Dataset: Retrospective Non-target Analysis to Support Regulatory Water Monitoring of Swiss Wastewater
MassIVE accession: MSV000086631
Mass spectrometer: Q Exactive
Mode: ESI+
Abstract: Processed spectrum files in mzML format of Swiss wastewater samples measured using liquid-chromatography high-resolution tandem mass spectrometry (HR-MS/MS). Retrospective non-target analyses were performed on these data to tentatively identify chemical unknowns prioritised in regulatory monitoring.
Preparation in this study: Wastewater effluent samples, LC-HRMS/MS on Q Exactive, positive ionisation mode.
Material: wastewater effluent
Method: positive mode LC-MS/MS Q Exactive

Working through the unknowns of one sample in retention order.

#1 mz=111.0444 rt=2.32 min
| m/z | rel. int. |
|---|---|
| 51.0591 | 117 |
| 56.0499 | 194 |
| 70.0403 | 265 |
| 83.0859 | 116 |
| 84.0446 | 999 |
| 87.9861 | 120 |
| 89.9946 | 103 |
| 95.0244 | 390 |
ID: By mass alone: 95.0244 C4H3N2O+, 70.0403 C2H4N3+. No formula scored well. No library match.

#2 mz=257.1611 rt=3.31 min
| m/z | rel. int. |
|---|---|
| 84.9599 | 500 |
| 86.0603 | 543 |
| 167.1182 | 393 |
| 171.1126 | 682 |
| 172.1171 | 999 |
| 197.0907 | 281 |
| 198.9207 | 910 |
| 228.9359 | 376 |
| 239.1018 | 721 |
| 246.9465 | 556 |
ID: By mass alone: 167.1182 C9H15N2O+, 86.0603 C4H8NO+. No formula scored well. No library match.

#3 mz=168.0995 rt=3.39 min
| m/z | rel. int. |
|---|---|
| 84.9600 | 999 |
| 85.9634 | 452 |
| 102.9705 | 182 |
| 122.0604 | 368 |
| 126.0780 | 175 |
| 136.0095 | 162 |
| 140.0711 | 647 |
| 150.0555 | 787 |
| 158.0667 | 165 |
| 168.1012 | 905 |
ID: Ion formula C5H10N7+; adduct and structure open. A better scan would help confirm this.

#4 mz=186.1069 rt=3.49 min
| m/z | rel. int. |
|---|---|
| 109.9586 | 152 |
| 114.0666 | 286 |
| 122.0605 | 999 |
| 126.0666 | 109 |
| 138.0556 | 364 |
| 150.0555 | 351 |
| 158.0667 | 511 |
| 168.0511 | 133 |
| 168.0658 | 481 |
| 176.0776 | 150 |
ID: No formula scored well. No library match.

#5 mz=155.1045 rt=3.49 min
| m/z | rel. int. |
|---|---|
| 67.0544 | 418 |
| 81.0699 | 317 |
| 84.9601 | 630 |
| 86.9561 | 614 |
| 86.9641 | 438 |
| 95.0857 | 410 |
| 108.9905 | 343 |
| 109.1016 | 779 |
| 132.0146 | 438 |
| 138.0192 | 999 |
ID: By mass alone: 81.0699 C6H9+. No formula scored well. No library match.

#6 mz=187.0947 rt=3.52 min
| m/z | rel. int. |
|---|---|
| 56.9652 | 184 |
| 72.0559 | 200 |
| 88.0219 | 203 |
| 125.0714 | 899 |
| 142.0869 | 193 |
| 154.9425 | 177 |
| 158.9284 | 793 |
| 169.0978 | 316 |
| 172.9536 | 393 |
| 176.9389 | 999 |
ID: By mass alone: 142.0869 C7H12NO2+, 125.0714 C6H9N2O+, 72.0559 C2H6N3+. No formula scored well. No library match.

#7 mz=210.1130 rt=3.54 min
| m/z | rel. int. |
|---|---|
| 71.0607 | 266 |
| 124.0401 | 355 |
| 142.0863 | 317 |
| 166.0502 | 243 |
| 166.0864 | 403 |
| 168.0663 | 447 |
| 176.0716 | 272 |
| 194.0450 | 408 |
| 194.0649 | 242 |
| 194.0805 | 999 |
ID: Neutral losses: C3H6 to 168.0663. Peaks explained: 168.0663 C8H10NO3+, 166.0864 C9H12NO2+, 142.0863 C7H12NO2+, 124.0401 C6H6NO2+. Ion formula probably C11H16NO3+.

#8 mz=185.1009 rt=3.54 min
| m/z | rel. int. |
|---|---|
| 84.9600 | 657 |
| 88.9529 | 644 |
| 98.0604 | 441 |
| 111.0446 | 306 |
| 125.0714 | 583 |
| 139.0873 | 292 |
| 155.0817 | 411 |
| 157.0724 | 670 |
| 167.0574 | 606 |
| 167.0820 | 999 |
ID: No formula scored well. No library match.

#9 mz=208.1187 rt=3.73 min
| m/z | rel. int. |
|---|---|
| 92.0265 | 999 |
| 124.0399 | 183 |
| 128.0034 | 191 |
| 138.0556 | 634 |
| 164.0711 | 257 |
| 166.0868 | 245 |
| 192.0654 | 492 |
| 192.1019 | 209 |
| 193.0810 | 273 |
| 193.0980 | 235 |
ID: No formula scored well. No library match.

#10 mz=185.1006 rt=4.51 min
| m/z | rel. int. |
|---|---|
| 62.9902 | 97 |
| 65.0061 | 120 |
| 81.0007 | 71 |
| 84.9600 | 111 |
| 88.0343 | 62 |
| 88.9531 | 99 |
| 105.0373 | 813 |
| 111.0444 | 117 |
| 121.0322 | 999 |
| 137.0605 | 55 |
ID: No formula scored well. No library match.

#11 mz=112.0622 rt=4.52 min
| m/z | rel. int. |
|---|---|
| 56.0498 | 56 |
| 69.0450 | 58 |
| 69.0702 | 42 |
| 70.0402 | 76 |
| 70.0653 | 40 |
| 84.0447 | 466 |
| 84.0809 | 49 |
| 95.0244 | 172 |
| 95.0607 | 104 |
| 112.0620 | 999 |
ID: Ion formula C3H6N5+; adduct and structure open.

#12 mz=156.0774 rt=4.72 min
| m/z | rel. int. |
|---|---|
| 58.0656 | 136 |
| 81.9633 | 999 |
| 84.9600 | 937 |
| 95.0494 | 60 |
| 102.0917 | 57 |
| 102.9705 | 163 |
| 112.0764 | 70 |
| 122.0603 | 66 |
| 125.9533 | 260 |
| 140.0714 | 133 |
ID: By mass alone: 112.0764 C6H10NO+, 95.0494 C6H7O+, 58.0656 C3H8N+. No formula scored well. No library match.

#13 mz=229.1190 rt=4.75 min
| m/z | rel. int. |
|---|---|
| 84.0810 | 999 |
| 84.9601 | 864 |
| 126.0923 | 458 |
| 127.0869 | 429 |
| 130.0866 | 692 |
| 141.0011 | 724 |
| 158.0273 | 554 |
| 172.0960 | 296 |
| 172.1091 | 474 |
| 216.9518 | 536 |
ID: By mass alone: 172.1091 C7H14N3O2+, 130.0866 C6H12NO2+, 127.0869 C6H11N2O+, 84.0810 C5H10N+. Commonly read as 84.0810 (lysine or pipecolate immonium), though other structures fit. No formula scored well. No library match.

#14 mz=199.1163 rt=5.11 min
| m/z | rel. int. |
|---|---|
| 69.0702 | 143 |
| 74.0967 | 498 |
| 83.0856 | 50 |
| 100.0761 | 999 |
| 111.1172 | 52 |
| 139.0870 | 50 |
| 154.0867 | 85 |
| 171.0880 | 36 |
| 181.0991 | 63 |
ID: By mass alone: 111.1172 C8H15+, 100.0761 C5H10NO+, 83.0856 C6H11+, 74.0967 C4H12N+, 69.0702 C5H9+. No formula scored well. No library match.

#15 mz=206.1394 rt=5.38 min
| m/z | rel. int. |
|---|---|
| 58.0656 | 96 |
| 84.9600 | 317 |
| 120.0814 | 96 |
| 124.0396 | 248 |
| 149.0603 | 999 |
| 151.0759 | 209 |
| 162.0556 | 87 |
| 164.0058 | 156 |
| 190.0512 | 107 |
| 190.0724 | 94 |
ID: Ion formula probably C9H20NO4+. A better scan would help confirm this. Some main peaks are unassigned, so the spectrum may be mixed.

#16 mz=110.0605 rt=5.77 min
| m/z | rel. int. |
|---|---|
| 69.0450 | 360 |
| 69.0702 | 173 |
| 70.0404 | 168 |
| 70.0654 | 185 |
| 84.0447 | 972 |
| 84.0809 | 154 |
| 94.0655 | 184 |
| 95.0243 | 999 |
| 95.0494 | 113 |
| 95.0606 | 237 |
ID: Ion formula probably C6H8NO+. Some main peaks are unassigned, so the spectrum may be mixed.

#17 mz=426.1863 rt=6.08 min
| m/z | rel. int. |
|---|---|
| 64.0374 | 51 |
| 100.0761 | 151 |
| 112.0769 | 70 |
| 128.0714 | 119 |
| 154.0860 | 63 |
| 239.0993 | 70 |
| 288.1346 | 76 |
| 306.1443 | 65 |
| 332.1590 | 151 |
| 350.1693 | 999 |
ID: By mass alone: 128.0714 C6H10NO2+, 100.0761 C5H10NO+. No formula scored well. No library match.

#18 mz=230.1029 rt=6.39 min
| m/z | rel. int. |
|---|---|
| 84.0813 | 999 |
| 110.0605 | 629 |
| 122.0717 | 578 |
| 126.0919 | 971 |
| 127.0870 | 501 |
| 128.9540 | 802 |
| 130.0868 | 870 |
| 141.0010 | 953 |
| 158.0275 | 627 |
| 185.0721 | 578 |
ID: Ion formula probably C10H16NO5+. (p = 0.57)

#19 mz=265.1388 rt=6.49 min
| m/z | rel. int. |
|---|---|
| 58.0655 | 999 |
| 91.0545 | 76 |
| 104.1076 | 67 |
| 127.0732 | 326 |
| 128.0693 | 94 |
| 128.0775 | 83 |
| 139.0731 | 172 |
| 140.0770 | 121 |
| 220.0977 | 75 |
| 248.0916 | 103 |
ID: Ion formula probably C7H13N12+. The call may need more than this one scan. (p = 0.66).
Chance of each structure for C7H12N12 [M+H]+: Nc1nc(N)nc(NCNc2nc(N)nc(N)n2)n1: 44% | not listed: 56%

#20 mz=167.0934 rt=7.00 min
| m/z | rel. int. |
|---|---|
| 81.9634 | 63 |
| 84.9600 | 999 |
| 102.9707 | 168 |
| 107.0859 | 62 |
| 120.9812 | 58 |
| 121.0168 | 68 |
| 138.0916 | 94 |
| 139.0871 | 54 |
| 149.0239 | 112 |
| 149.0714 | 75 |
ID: Ion formula probably C7H11N4O+. A better scan would help confirm this. Some main peaks are unassigned, so the spectrum may be mixed.

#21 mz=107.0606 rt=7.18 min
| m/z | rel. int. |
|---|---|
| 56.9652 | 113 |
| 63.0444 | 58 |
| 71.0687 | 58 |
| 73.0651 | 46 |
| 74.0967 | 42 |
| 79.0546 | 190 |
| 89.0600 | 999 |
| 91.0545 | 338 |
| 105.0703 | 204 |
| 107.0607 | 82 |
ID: By mass alone: 79.0546 C6H7+. No formula scored well. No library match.

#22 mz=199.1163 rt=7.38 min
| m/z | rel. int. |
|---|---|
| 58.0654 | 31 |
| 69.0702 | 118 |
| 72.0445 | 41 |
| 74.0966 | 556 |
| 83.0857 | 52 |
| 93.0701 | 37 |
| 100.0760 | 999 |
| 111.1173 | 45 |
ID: Ion formula C10H16NO3+; adduct and structure open. The selected precursor is its M+1 isotope peak. (p = 0.96)

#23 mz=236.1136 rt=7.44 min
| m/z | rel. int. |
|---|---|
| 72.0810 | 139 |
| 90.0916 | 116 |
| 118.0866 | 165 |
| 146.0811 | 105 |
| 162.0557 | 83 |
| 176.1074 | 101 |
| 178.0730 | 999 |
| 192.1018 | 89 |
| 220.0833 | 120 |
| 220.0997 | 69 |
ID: By mass alone: 118.0866 C5H12NO2+, 90.0916 C4H12NO+, 72.0810 C4H10N+. No formula scored well. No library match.

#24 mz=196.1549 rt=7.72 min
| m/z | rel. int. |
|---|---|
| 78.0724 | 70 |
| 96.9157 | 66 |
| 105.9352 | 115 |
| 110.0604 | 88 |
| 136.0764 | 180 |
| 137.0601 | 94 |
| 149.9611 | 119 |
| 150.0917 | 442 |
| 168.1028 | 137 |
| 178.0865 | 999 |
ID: No formula scored well. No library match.

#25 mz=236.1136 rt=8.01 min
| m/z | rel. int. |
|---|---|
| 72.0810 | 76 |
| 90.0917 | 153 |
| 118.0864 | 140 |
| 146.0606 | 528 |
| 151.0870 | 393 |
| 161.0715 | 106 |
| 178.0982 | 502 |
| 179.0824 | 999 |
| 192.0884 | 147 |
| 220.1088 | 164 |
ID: By mass alone: 151.0870 C8H11N2O+, 118.0864 C5H12NO2+, 90.0917 C4H12NO+, 72.0810 C4H10N+. No formula scored well. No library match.

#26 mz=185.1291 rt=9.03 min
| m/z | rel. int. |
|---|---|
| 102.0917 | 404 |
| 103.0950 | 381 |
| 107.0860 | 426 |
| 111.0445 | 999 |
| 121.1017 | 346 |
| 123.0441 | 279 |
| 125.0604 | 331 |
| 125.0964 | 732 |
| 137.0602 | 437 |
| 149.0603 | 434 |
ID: Ion formula probably C9H17N2O2+. (p = 0.89)

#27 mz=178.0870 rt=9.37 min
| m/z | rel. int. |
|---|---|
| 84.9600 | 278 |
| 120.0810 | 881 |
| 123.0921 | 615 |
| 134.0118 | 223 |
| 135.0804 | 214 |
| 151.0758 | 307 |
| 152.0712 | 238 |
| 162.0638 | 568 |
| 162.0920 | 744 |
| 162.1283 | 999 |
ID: Neutral losses: HCN to 151.0758, HNCO to 135.0804. Main product ions: 152.0712 C8H10NO2+, 151.0758 C9H11O2+, 120.0810 C8H10N+. Ion formula probably C10H12NO2+. Some main peaks are unassigned, so the spectrum may be mixed.

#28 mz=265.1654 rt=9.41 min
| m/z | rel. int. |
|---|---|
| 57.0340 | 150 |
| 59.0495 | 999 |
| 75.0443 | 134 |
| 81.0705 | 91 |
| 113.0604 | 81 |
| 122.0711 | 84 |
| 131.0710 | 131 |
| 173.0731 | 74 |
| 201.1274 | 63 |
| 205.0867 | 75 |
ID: Likely formula C12H24O6 ([M+H]+, ion C12H25O6+). (p = 0.83)

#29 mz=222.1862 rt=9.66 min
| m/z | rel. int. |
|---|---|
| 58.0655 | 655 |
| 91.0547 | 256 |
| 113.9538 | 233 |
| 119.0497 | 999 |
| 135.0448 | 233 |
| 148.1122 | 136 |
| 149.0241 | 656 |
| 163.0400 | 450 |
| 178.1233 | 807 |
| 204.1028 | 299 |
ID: Assigned ions: 178.1233 C11H16NO+, 119.0497 C8H7O+. Likely formula C14H23NO ([M+H]+, ion C14H24NO+). (p = 0.76).
Chance of each structure for C14H23NO [M+H]+: Tapentadol, CCC(c1cccc(O)c1)C(C)CN(C)C: 15% | not listed: 85%

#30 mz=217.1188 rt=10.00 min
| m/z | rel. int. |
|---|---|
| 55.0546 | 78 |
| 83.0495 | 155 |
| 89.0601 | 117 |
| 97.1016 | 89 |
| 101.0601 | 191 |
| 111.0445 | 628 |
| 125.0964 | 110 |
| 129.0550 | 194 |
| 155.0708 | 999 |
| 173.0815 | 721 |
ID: By mass alone: 173.0815 C8H13O4+, 155.0708 C8H11O3+, 129.0550 C6H9O3+, 111.0445 C6H7O2+, 101.0601 C5H9O2+. No formula scored well. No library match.
